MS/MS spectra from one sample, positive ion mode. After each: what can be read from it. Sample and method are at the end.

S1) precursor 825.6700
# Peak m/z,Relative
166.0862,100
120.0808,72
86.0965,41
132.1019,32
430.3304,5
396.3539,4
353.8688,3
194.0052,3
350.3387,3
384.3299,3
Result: Low-mass fragments fit 166.0862 C9H12NO2+, 132.1019 C6H14NO2+, 120.0808 C8H10N+, 86.0965 C5H12N+. No confident formula. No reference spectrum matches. Eluted at 8.4 min.

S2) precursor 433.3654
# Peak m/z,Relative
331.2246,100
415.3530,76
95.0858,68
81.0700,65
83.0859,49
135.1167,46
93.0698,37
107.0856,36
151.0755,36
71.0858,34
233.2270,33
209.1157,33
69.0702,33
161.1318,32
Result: Low-mass fragments fit 151.0755 C9H11O2+, 107.0856 C8H11+, 95.0858 C7H11+, 93.0698 C7H9+, 83.0859 C6H11+, 81.0700 C6H9+, 71.0858 C5H11+, 69.0702 C5H9+. No confident formula. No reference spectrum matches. Eluted at 8.5 min.

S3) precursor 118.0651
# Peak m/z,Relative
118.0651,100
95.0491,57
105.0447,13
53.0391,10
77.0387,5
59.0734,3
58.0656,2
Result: Ion formula probably C8H8N+. Eluted at 8.0 min.

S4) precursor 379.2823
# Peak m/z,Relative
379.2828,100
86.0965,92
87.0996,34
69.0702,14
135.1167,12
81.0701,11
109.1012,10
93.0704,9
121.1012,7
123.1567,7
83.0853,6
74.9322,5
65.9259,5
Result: Low-mass fragments fit 109.1012 C8H13+, 86.0965 C5H12N+, 83.0853 C6H11+, 81.0701 C6H9+, 69.0702 C5H9+. No confident formula. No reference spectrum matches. Eluted at 8.4 min.

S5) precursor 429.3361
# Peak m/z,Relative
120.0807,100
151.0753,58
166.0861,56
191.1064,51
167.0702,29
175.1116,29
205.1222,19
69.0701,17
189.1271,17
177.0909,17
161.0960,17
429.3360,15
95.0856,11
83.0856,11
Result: Low-mass fragments fit 167.0702 C9H11O3+, 151.0753 C9H11O2+, 120.0807 C8H10N+, 95.0856 C7H11+, 83.0856 C6H11+, 69.0701 C5H9+. No confident formula. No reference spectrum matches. Eluted at 8.3 min.

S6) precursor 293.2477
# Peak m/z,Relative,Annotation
81.0700,100,C6H9+
95.0855,93,C7H11+
67.0546,74,C5H7+
109.1011,57,C8H13+
121.1009,30,
123.1166,28,C9H15+
69.0702,27,C5H9+
293.2474,27,C19H33O2+ precursor
83.0857,27,C6H11+
135.1171,24,
93.0699,20,C7H9+
97.1011,20,C7H13+
137.1324,20,C10H17+
107.0856,19,C8H11+
Result: Tentatively the lipid FA 18:3 methyl ester (C19H32O2, [M+H]+). Eluted at 8.6 min.

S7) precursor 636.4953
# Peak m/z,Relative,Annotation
538.5184,100,C34H68NO3+
326.3054,31,C20H40NO2+
95.0856,20,C7H11+
81.0700,15,C6H9+
266.2841,12,C18H36N+
520.5074,12,
67.0545,11,C5H7+
308.2947,11,C20H38NO+
60.0449,10,C2H6NO+
109.1012,9,C8H13+
69.0702,9,C5H9+
284.2939,7,C18H38NO+
97.1009,7,C7H13+
137.1319,5,C10H17+
Result: Tentatively the lipid CerP 34:0;O3 (C34H70NO7P, [M+H]+). Eluted at 8.1 min.

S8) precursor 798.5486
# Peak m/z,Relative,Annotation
538.5189,100,C34H68NO3+
326.3057,21,C20H40NO2+
95.0855,11,C7H11+
81.0700,11,C6H9+
109.1012,10,C8H13+
520.5099,9,C34H66NO2+
67.0545,8,C5H7+
308.2958,7,
266.2850,7,C18H36N+
97.1010,6,C7H13+
69.0701,5,C5H9+
83.0857,5,C6H11+
84.0446,5,C4H6NO+
55.0548,4,C4H7+
Result: Likely the lipid PI-Cer 34:0;O3 (C40H80NO12P, [M+H]+). Eluted at 8.1 min.

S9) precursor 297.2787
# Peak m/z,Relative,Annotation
247.2419,100,C18H31+
69.0702,98,C5H9+
97.1012,93,C7H13+
83.0856,91,C6H11+
135.1167,87,
95.0855,86,C7H11+
121.1011,73,
81.0700,73,C6H9+
57.0704,67,C4H9+
149.1325,65,C11H17+
265.2525,64,C18H33O+
109.1011,53,C8H13+
71.0858,53,C5H11+
107.0855,48,C8H11+
Result: Tentatively the lipid FA 18:1 methyl ester (C19H36O2, [M+H]+). Eluted at 8.0 min.

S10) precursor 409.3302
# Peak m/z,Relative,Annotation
71.0858,100,C5H11+
57.0704,99,C4H9+
85.1013,55,C6H13+
165.0909,44,C10H13O2+
151.0754,43,C9H11O2+
177.0910,34,C11H13O2+
109.1012,29,C8H13+
95.0854,23,C7H11+
81.0701,23,C6H9+
119.0853,19,C9H11+
69.0701,18,C5H9+
179.1064,17,C11H15O2+
191.1063,16,C12H15O2+
97.1011,16,C7H13+
Result: Ion formula C25H45O4+; adduct and structure open. This scan alone may not settle the call. Eluted at 8.6 min.

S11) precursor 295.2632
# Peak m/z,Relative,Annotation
245.2264,100,C18H29+
81.0700,83,C6H9+
95.0855,82,C7H11+
263.2368,81,C18H31O+
83.0856,68,C6H11+
69.0702,63,C5H9+
97.1012,62,C7H13+
109.1011,57,C8H13+
133.1012,42,C10H13+
121.1010,39,
67.0545,36,C5H7+
147.1167,36,C11H15+
149.1324,35,C11H17+
93.0698,32,C7H9+
Result: Tentatively the lipid FA 18:1;O methyl ester (C19H36O3, [M+H-H2O]+). Eluted at 8.3 min.

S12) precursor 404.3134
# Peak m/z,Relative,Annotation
120.0808,100,C8H10N+
166.0863,63,C9H12NO2+
306.2791,23,C20H36NO+
404.3134,21,C23H43NNaO3+ precursor
57.0704,4,C4H9+
Result: Tentatively the lipid FA 18:1 amide of valine (C23H43NO3, [M+Na]+). Another ion of the same compound would help confirm this. Eluted at 8.2 min.

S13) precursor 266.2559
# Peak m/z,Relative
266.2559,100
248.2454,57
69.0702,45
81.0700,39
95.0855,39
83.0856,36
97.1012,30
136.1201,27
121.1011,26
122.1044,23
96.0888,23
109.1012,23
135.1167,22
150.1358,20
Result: Ion formula C18H33O+; adduct and structure open. Class: Fatty Acyls. What was isolated is the M+1 isotope of that ion. Eluted at 8.0 min.

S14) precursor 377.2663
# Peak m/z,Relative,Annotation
377.2653,100,C21H38NaO4+ precursor
317.2458,17,C19H34NaO2+
69.0702,6,C5H9+
95.0855,5,C7H11+
81.0703,5,C6H9+
109.1015,4,C8H13+
139.0453,4,
67.0544,4,C5H7+
273.3286,4,
149.8995,3,
71.0862,3,C5H11+
288.8666,3,
Result: Ion formula probably C21H38NaO4+. Eluted at 8.5 min.
Candidates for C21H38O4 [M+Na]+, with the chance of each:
Methyl acetyl ricinoleate, CCCCCCC(CC=CCCCCCCCC(=O)OC)OC(C)=O 6%
15-(2-methyl-1,3-dioxolan-2-yl)pentadec-9-en-5-yl acetate, CCCCC(CCCC=CCCCCCC1(C)OCCO1)OC(C)=O 3%
CCCC=CCCCCC(=O)OC(CCCCC)CCCCC(=O)O (in silico) 3%
other 88%

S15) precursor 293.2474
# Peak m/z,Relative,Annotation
81.0700,100,C6H9+
95.0855,94,C7H11+
67.0546,73,C5H7+
109.1013,42,C8H13+
123.1167,28,C9H15+
151.1118,26,C10H15O+
293.2467,21,C19H33O2+ precursor
121.1007,19,
93.0697,17,C7H9+
137.1324,17,C10H17+
107.0857,15,C8H11+
135.1165,15,
69.0702,15,C5H9+
95.0492,15,C6H7O+
Result: Tentatively the lipid FA 18:3 methyl ester (C19H32O2, [M+H]+). Eluted at 8.2 min.

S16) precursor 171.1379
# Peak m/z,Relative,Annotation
69.0702,100,C5H9+
139.1117,84,C9H15O+
121.1011,52,
97.1012,48,C7H13+
81.0701,48,C6H9+
93.0699,38,C7H9+
97.0649,29,C6H9O+
111.1168,27,C8H15+
95.0855,27,C7H11+
55.0547,25,C4H7+
83.0493,15,C5H7O+
79.0545,11,C6H7+
67.0546,11,C5H7+
171.1373,6,C10H19O2+ precursor
Result: Tentatively the lipid FA 9:1 methyl ester (C10H18O2, [M+H]+). Eluted at 8.0 min.

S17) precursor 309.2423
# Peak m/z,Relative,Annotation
277.2161,100,C18H29O2+
71.0858,55,C5H11+
93.0699,45,C7H9+
99.0804,45,C6H11O+
107.0855,42,C8H11+
151.1117,41,C10H15O+
81.0700,40,C6H9+
95.0855,38,C7H11+
67.0546,35,C5H7+
125.0961,30,C8H13O+
161.1323,29,C12H17+
109.1010,28,C8H13+
69.0702,26,C5H9+
79.0544,25,C6H7+
Result: Tentatively the lipid FA 18:3;O methyl ester (C19H32O3, [M+H]+). Eluted at 8.3 min.

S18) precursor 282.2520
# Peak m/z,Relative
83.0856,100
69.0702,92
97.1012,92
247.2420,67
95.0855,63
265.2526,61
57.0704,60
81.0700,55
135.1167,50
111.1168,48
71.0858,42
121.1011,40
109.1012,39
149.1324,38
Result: Low-mass fragments fit 149.1324 C11H17+, 111.1168 C8H15+, 109.1012 C8H13+, 97.1012 C7H13+, 95.0855 C7H11+, 81.0700 C6H9+, 71.0858 C5H11+, 69.0702 C5H9+. No confident formula. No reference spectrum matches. Eluted at 8.0 min.

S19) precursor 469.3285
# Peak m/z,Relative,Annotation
187.0365,100,C9H8NaO3+
188.0706,20,
155.0102,14,
98.9842,7,
159.0912,7,
205.0971,6,
81.0701,4,C6H9+
173.0210,3,
Result: Ion formula probably C28H46NaO4+. Another ion of the same compound would help confirm this. Eluted at 8.3 min.

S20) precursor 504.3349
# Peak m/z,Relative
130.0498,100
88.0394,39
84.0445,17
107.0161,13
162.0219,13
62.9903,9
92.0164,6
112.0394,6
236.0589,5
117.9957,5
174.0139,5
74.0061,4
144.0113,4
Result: Formula candidates: C26H50NO6S+ 0.90. Under C26H50NO6S+: fragment formulas: 236.0589 C8H14NO5S+, 162.0219 C5H8NO3S+, 130.0498 C5H8NO3+, 117.9957 C3H4NO2S+, 112.0394 C5H6NO2+, 107.0161 C3H7O2S+, 92.0164 C2H6NOS+, 88.0394 C3H6NO2+, 84.0445 C4H6NO+, 62.9903 CH3OS+. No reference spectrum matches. Eluted at 7.9 min.

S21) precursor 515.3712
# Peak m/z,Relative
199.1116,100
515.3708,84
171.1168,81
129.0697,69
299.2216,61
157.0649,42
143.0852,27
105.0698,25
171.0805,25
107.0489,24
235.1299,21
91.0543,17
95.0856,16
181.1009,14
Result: Low-mass fragments fit 171.1168 C13H15+, 143.0852 C11H11+, 129.0697 C10H9+, 107.0489 C7H7O+, 105.0698 C8H9+, 95.0856 C7H11+, 91.0543 C7H7+. No confident formula. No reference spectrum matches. Eluted at 8.4 min.

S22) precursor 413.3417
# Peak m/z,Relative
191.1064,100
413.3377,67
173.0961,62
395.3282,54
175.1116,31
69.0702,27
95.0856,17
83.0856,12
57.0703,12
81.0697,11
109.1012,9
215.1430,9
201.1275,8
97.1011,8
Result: Low-mass fragments fit 109.1012 C8H13+, 97.1011 C7H13+, 95.0856 C7H11+, 83.0856 C6H11+, 81.0697 C6H9+, 69.0702 C5H9+, 57.0703 C4H9+. No confident formula. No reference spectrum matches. Eluted at 8.6 min.

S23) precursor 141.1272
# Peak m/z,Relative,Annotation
57.0704,100,C4H9+
71.0858,53,C5H11+
81.0700,35,C6H9+
67.0545,11,C5H7+
95.0855,10,C7H11+
55.0547,4,
118.9673,4,
Result: Ion formula C9H17O+; adduct and structure open. Eluted at 8.2 min.
Candidates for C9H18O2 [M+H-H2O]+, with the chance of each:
Perlargonic acid, CCCCCCCCC(=O)O 30%
other 70%

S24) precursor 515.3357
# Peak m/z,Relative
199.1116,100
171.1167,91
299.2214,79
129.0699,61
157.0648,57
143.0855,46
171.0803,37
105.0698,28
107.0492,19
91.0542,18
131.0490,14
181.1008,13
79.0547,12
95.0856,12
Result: Low-mass fragments fit 171.1167 C13H15+, 143.0855 C11H11+, 129.0699 C10H9+, 107.0492 C7H7O+, 105.0698 C8H9+, 95.0856 C7H11+, 91.0542 C7H7+. Formula candidates: C31H47O6+ 0.50. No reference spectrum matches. Eluted at 8.4 min.

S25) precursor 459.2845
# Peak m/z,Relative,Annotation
459.2852,100,C22H45NaO6P+ precursor
191.0080,18,C4H9NaO5P+
134.9815,12,CH5NaO4P+
365.3026,7,C21H42NaO3+
441.3347,5,
95.0854,4,C7H11+
109.1013,3,C8H13+
69.0703,3,C5H9+
418.3268,2,
121.1012,2,
107.0861,2,C8H11+
149.1333,2,C11H17+
454.1252,2,
97.1021,2,C7H13+
Result: C22H45NaO6P+; most likely C22H45O6P as [M+Na]+. No structure assigned. This scan alone may not settle the call. Eluted at 8.5 min.
Candidates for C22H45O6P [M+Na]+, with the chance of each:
CCCCCCCCCCCCCCCCCC1OCC(COP(=O)(O)OC)O1 (in silico) 15%
other 85%

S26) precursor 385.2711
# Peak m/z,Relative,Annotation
385.2712,100,C23H38NaO3+ precursor
367.3355,14,
95.0855,12,C7H11+
81.0701,10,C6H9+
109.1012,9,C8H13+
135.1166,8,
161.1324,8,C12H17+
149.1325,8,C11H17+
147.1167,7,C11H15+
121.1013,6,
137.1327,6,C10H17+
257.2262,5,C19H29+
107.0855,5,C8H11+
159.1171,5,C12H15+
Result: Ion formula probably C23H38NaO3+. This spectrum alone may not be enough to confirm it. Eluted at 8.0 min.

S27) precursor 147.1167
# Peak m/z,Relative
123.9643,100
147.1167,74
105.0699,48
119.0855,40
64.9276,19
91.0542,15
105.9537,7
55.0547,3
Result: Ion formula probably C11H15+. Eluted at 8.1 min.

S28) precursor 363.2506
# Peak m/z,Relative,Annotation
363.2501,100,C20H36NaO4+ precursor
90.9764,11,
81.0699,10,C6H9+
95.0854,9,C7H11+
157.1010,8,C12H13+
109.1010,8,C8H13+
69.0703,7,C5H9+
67.0545,6,C5H7+
123.1172,6,C9H15+
83.0855,5,C6H11+
107.0857,5,C8H11+
165.8100,4,
Result: Ion formula probably C20H36NaO4+. Another ion of the same compound would help confirm this. Eluted at 8.3 min.

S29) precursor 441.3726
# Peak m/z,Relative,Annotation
155.0103,100,
95.0856,61,C7H11+
109.1011,54,C8H13+
98.9842,49,
135.1172,36,
107.0855,30,C8H11+
81.0700,28,C6H9+
121.1012,27,
175.1479,27,C13H19+
123.1166,26,C9H15+
149.1325,25,C11H17+
97.1013,20,C7H13+
119.0854,19,C9H11+
145.1015,19,C11H13+
Result: Ion formula C30H49O2+; adduct and structure open. Class: Prenol lipids. Eluted at 8.2 min.

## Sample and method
Source given for the study: environmental samples
Acquired on: Q Exactive
Study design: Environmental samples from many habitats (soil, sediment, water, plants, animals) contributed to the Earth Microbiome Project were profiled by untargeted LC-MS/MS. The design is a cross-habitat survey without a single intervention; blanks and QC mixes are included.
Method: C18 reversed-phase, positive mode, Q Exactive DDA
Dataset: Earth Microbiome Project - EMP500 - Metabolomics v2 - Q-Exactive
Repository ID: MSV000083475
